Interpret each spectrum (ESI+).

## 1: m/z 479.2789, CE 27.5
large [over 40%]: 57.0707 [C4H9+]. medium [10 to 40%]: 79.0548 [C6H7+], 81.0705 [C6H9+], 85.0654 [C5H9O+], 91.0546 [C7H7+], 105.0700 [C8H9+], 107.0495 [C7H7O+], 109.0650 [C7H9O+], 121.0648 [C8H9O+], 137.0963 [C9H13O+], 145.0646 [C10H9O+], 159.0805 [C11H11O+], 203.1433 [C14H19O+], 229.1226 [C15H17O2+], 231.1378 [C15H19O2+], 245.1529 [C16H21O2+], 247.1324 [C15H19O3+], 377.2104 [C25H29O3+], 461.2651. small [up to 10%]: 93.0701 [C7H9+], 95.0499 [C6H7O+], 203.1064 [C13H15O2+], 243.1382 [C16H19O2+], 353.2115 [C23H29O3+], 359.2002 [C25H27O2+], 433.2704, 443.2552, 479.2785 [C30H39O5+ precursor].
Result: Tentative composition C30H39O5+.

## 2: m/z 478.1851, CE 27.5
large [over 40%]: 76.0222 [C2H6NS+], 162.0219 [C5H8NO3S+], 179.0483 [C5H11N2O3S+]. medium [10 to 40%]: 58.9958 [C2H3S+], 70.0657 [C4H8N+], 81.0705 [C6H9+], 84.0449 [C4H6NO+], 93.0704 [C7H9+], 95.0861 [C7H11+], 116.0169 [C4H6NOS+], 123.0806 [C8H11O+], 130.0501 [C5H8NO3+], 245.1176 [C15H17O3+], 308.0902. small [up to 10%]: 72.0815 [C4H10N+], 86.0969 [C5H12N+], 104.0530 [C4H10NS+], 105.0703 [C8H9+], 137.0600 [C8H9O2+], 141.0907 [C8H13O2+], 142.0319 [C6H8NOS+], 144.0121 [C5H6NO2S+], 161.0935, 233.0579, 263.1261, 281.1387 [C15H21O5+], 331.1310, 349.1428 [C14H25N2O6S+].
Result: Ion C19H32N3O9S+, likely [M+H]+ of C19H31N3O9S; structure open. Likely class: Carboxylic acids and derivatives.

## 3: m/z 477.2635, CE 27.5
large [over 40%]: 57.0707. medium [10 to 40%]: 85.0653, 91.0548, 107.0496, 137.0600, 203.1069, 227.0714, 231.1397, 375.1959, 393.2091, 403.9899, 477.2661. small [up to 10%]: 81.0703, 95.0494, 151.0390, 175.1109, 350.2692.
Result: By mass alone: 137.0600 C8H9O2+, 107.0496 C7H7O+, 95.0494 C6H7O+, 91.0548 C7H7+, 85.0653 C5H9O+, 81.0703 C6H9+. Formula: undetermined. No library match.

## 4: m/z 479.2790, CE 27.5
large [over 40%]: 57.0707 [C4H9+], 85.0653 [C5H9O+], 229.1219 [C15H17O2+]. medium [10 to 40%]: 67.0552 [C5H7+], 79.0550 [C6H7+], 81.0707 [C6H9+], 91.0549 [C7H7+], 93.0706 [C7H9+], 95.0500 [C6H7O+], 95.0861 [C7H11+], 105.0708 [C8H9+], 107.0861 [C8H11+], 109.0655 [C7H9O+], 119.0862 [C9H11+], 129.0701 [C10H9+], 131.0862 [C10H11+], 145.0653 [C10H9O+], 157.0650 [C11H9O+], 171.0808 [C12H11O+], 187.0764 [C12H11O2+], 199.0766, 201.1280 [C14H17O+], 247.1337 [C15H19O3+], 301.1447 [C18H21O4+], 443.2564, 461.2729, 476.0604. small [up to 10%]: 117.0710 [C9H9+].
Result: Ion C30H39O5+, likely [M+H]+ of C30H38O5; structure open.

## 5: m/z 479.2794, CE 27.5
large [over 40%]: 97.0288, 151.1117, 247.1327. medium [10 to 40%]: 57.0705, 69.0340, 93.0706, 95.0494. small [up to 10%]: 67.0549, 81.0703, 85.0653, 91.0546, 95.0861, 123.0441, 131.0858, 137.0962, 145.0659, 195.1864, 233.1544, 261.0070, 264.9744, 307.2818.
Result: Tentative formulas, best first: C30H39O5+, score 0.82. If C30H39O5+: fragment formulas: 247.1327 C15H19O3+, 233.1544 C15H21O2+, 151.1117 C10H15O+, 145.0659 C10H9O+, 137.0962 C9H13O+, 131.0858 C10H11+, 123.0441 C7H7O2+, 97.0288 C5H5O2+, 95.0861 C7H11+, 95.0494 C6H7O+, 93.0706 C7H9+, 91.0546 C7H7+, 85.0653 C5H9O+, 81.0703 C6H9+, 69.0340 C4H5O+, 67.0549 C5H7+, 57.0705 C4H9+. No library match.

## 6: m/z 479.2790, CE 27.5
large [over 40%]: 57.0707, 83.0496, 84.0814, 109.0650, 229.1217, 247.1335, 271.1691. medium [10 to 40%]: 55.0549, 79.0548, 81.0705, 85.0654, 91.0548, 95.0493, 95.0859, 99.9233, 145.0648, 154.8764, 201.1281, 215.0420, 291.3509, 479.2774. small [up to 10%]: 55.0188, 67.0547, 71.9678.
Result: By mass alone: 109.0650 C7H9O+, 95.0859 C7H11+, 95.0493 C6H7O+, 91.0548 C7H7+, 85.0654 C5H9O+, 84.0814 C5H10N+, 83.0496 C5H7O+, 79.0548 C6H7+, 67.0547 C5H7+. Commonly read as 91.0548 (benzyl or tropylium), 84.0814 (lysine or pipecolate immonium), though other structures fit. Formula: undetermined. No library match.

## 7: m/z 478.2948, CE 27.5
large [over 40%]: 57.0707 [C4H9+], 161.0595 [C10H9O2+], 245.1171 [C15H17O3+], 285.1487 [C18H21O3+]. medium [10 to 40%]: 81.0703 [C6H9+], 85.0654 [C5H9O+], 93.0703 [C7H9+], 95.0857 [C7H11+], 105.0703 [C8H9+], 107.0860 [C8H11+], 109.0651 [C7H9O+], 121.0286 [C7H5O2+], 135.0804 [C9H11O+], 201.0917 [C13H13O2+], 217.1588 [C15H21O+], 377.2122 [C25H29O3+], 461.2671. small [up to 10%]: 69.0341 [C4H5O+], 69.0991, 91.0546 [C7H7+], 95.0493 [C6H7O+], 163.9864, 175.1118 [C12H15O+].
Result: Tentative composition C30H40NO4+.

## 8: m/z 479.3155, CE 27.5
large [over 40%]: 299.2004 [C20H27O2+]. medium [10 to 40%]: 57.0707 [C4H9+], 81.0704 [C6H9+], 93.0703 [C7H9+], 95.0859 [C7H11+], 105.0702 [C8H9+], 107.0859 [C8H11+], 109.0647 [C7H9O+], 119.0859 [C9H11+], 131.0857 [C10H11+], 423.2534 [C27H35O4+]. small [up to 10%]: 67.0550 [C5H7+], 69.0706 [C5H9+], 79.0550 [C6H7+], 83.0497 [C5H7O+], 85.0652 [C5H9O+], 91.0548 [C7H7+], 109.1012 [C8H13+], 129.0696 [C10H9+], 147.0800 [C10H11O+], 157.1012 [C12H13+], 161.0602 [C10H9O2+], 191.8541, 215.8585, 243.1388 [C16H19O2+], 305.9300, 340.0883, 473.3397.
Result: Tentative composition C31H43O4+.

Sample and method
Species named by the depositors: Ginkgo biloba
Instrument: Q Exactive
Study: Reference metabolome of Ginkgo biloba, several tissues, redundant spectra removed
